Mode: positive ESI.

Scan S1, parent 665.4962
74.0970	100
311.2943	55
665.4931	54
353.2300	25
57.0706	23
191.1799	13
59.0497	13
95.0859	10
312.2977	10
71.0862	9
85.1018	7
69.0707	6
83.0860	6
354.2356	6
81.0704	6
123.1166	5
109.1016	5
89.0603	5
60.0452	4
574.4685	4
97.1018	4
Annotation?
By mass alone: 123.1166 C9H15+, 109.1016 C8H13+, 95.0859 C7H11+, 89.0603 C4H9O2+, 85.1018 C6H13+, 83.0860 C6H11+, 81.0704 C6H9+, 74.0970 C4H12N+, 59.0497 C3H7O+. No confident formula. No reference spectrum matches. RT = 11.1 min

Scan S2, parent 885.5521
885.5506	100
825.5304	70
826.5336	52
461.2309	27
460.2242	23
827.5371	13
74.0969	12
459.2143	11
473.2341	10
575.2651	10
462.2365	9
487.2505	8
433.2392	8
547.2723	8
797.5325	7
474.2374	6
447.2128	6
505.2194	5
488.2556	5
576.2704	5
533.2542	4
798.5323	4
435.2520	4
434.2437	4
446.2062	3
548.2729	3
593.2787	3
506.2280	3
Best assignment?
Tentative composition C55H73N4O6+. RT = 11.3 min

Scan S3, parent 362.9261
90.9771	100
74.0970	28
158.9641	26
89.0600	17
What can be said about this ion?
Likely salt cluster ion: C5H5O10Na6+. RT = 11.0 min

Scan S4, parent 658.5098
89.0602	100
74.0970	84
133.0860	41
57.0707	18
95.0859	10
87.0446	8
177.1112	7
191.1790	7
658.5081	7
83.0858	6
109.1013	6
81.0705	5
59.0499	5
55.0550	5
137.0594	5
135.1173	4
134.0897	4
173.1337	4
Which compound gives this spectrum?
Ion formula C33H72NO11+; adduct and structure open. A better scan would help confirm this. RT = 11.1 min.
Peak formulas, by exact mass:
55.0550 C4H7+
57.0707 C4H9+
59.0499 C3H7O+
81.0705 C6H9+
83.0858 C6H11+
87.0446 C4H7O2+
89.0602 C4H9O2+
95.0859 C7H11+
109.1013 C8H13+
135.1173 C10H15+
137.0594 C8H9O2+
173.1337 C13H17+
191.1790 C14H23+
658.5081 C33H72NO11+ precursor

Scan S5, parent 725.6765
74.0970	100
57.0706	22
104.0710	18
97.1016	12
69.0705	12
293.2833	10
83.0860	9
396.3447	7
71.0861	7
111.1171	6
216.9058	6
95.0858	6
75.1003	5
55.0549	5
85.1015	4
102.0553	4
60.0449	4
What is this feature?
Tentative composition C44H89N2O5+. Another ion of the same compound would help confirm this. RT = 11.1 min.
Peak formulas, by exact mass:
55.0549 C4H7+
57.0706 C4H9+
60.0449 C2H6NO+
69.0705 C5H9+
71.0861 C5H11+
74.0970 C4H12N+
83.0860 C6H11+
85.1015 C6H13+
95.0858 C7H11+
97.1016 C7H13+
102.0553 C4H8NO2+
104.0710 C4H10NO2+
111.1171 C8H15+

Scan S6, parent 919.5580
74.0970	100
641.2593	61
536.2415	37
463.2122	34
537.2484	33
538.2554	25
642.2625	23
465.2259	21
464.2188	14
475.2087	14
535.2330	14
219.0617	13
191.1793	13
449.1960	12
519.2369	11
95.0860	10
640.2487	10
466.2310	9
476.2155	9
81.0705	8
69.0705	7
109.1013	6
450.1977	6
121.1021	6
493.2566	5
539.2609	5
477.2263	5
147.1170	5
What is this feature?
By mass alone: 109.1013 C8H13+, 95.0860 C7H11+, 81.0705 C6H9+, 74.0970 C4H12N+, 69.0705 C5H9+. No confident formula. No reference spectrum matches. RT = 11.0 min

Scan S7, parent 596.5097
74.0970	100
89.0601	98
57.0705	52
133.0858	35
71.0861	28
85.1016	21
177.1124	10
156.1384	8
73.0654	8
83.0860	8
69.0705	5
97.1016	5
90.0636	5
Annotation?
Tentative composition C32H70NO8+. RT = 11.0 min.
Peak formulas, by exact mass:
57.0705 C4H9+
69.0705 C5H9+
71.0861 C5H11+
73.0654 C4H9O+
83.0860 C6H11+
85.1016 C6H13+
97.1016 C7H13+
156.1384 C9H18NO+

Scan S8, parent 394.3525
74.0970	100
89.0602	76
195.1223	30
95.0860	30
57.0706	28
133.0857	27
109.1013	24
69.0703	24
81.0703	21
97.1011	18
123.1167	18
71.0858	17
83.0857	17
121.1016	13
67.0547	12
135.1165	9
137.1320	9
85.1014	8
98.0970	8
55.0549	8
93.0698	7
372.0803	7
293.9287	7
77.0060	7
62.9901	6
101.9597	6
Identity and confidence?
Ion formula C21H48NO5+; adduct and structure open. A better scan would help confirm this. RT = 11.2 min.
Peak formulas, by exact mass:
55.0549 C4H7+
57.0706 C4H9+
67.0547 C5H7+
69.0703 C5H9+
71.0858 C5H11+
81.0703 C6H9+
83.0857 C6H11+
85.1014 C6H13+
93.0698 C7H9+
95.0860 C7H11+
97.1011 C7H13+
109.1013 C8H13+
123.1167 C9H15+
135.1165 C10H15+
137.1320 C10H17+
195.1223 C8H19O5+ (loss of C13H29N)

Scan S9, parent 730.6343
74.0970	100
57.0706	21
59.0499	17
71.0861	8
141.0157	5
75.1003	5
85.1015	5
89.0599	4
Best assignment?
Tentative formulas, best first: C46H84NO5+ 0.55. If C46H84NO5+: main product ions: 85.1015 C6H13+, 71.0861 C5H11+, 59.0499 C3H7O+, 57.0706 C4H9+. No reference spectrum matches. RT = 11.1 min

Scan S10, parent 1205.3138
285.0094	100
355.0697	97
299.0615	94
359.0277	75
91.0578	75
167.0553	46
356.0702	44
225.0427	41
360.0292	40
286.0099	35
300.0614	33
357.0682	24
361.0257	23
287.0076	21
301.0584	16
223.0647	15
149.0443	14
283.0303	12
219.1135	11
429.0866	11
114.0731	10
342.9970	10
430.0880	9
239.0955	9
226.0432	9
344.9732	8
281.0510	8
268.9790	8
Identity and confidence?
Reads as siloxane background ion. RT = 11.3 min

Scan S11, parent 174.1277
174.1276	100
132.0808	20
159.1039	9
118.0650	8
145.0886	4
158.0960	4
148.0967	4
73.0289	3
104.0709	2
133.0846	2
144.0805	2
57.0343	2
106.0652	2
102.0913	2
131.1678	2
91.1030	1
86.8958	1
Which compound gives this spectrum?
[M+H]+ of C12H15N, probably 2,2,4-Trimethyl-1,2-dihydroquinoline, CC1=CC(C)(C)Nc2ccccc21. RT = 11.0 min.
Possible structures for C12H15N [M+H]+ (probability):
2,2,4-Trimethyl-1,2-dihydroquinoline, CC1=CC(C)(C)Nc2ccccc21, p=83%
other, p=17%
Peak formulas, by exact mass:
106.0652 C7H8N+ (loss of C5H8)
118.0650 C8H8N+ (loss of C4H8)
132.0808 C9H10N+ (loss of C3H6)
144.0805 C10H10N+ (loss of C2H6)
158.0960 C11H12N+ (loss of CH4)
159.1039 C11H13N+•
174.1276 C12H16N+ precursor

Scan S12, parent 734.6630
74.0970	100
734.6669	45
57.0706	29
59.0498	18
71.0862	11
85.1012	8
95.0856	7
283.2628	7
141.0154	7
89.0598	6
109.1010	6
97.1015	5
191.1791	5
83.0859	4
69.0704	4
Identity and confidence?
Likely the lipid Cer 44:0;O4 (C44H89NO5, [M+Na]+). Another ion of the same compound would help confirm this. RT = 11.3 min.
Peak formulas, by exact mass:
57.0706 C4H9+
59.0498 C3H7O+
69.0704 C5H9+
71.0862 C5H11+
74.0970 C4H12N+
83.0859 C6H11+
85.1012 C6H13+
95.0856 C7H11+
97.1015 C7H13+
109.1010 C8H13+
141.0154 C4H6NaO4+
191.1791 C14H23+
734.6669 C44H89NNaO5+ precursor

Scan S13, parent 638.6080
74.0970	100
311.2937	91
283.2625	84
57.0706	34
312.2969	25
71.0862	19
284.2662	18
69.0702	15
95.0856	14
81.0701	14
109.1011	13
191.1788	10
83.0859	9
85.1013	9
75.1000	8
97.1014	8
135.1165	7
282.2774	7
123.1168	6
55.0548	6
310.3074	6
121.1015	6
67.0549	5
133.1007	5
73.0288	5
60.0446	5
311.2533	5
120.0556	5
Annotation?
Tentative composition C40H80NO4+. RT = 11.2 min

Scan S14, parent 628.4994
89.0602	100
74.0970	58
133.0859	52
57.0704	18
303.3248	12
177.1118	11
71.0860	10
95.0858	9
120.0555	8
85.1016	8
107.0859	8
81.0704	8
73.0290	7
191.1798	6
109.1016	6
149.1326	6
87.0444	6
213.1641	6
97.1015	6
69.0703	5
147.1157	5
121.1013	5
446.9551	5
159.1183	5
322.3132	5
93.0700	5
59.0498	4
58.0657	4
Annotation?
Tentative composition C32H70NO10+. RT = 11.2 min.
Peak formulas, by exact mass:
57.0704 C4H9+
59.0498 C3H7O+
69.0703 C5H9+
71.0860 C5H11+
73.0290 C3H5O2+
81.0704 C6H9+
85.1016 C6H13+
87.0444 C4H7O2+
89.0602 C4H9O2+
93.0700 C7H9+
95.0858 C7H11+
97.1015 C7H13+
107.0859 C8H11+
109.1016 C8H13+
149.1326 C11H17+
177.1118 C8H17O4+
191.1798 C14H23+
213.1641 C16H21+

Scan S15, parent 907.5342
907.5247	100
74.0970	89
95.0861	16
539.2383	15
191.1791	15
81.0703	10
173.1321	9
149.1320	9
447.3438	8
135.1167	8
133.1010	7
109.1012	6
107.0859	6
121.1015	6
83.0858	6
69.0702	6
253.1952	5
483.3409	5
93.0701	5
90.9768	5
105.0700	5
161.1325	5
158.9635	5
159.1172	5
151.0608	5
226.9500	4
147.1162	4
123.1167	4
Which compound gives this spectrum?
By mass alone: 161.1325 C12H17+, 151.0608 C5H11O5+, 135.1167 C10H15+, 109.1012 C8H13+, 107.0859 C8H11+, 105.0700 C8H9+, 95.0861 C7H11+, 93.0701 C7H9+, 83.0858 C6H11+, 81.0703 C6H9+, 74.0970 C4H12N+, 69.0702 C5H9+. No confident formula. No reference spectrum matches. RT = 11.3 min

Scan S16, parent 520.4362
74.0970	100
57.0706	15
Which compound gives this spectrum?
Tentative composition C32H58NO4+. RT = 11.1 min.
Peak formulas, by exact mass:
57.0706 C4H9+
74.0970 C4H12N+

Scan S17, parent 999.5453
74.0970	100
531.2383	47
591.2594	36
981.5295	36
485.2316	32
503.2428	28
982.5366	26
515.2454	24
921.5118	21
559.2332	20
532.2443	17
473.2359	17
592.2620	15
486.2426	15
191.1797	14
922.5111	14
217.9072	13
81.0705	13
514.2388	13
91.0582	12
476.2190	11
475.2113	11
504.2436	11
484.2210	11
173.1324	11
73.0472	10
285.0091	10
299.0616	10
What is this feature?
By mass alone: 173.1324 C13H17+, 81.0705 C6H9+, 74.0970 C4H12N+. No confident formula. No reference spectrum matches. RT = 11.0 min

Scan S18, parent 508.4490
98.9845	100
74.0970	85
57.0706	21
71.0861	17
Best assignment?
Tentative formulas, best first: C28H63NO4P+ 0.71. If C28H63NO4P+: assigned ions: 98.9845 H4O4P+, 74.0970 C4H12N+, 71.0861 C5H11+, 57.0706 C4H9+. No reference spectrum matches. RT = 11.2 min

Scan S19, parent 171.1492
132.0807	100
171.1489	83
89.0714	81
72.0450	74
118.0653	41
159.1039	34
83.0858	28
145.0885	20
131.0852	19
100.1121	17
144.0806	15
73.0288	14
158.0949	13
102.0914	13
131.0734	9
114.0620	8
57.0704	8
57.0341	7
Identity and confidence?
Likely formula C9H18N2O ([M+H]+, ion C9H19N2O+). RT = 11.2 min

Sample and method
Source given for the study: environmental samples
Mass spectrometer: Q Exactive HF
Preparation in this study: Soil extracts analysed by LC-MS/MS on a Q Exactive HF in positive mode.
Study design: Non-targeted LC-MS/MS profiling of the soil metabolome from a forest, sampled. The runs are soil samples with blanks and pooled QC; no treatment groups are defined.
Method: positive mode LC-MS/MS, Q Exactive HF
Setting: forest
Material: forest soil
Study: Tuebingen Forest Soil Meta-Metabolome
MassIVE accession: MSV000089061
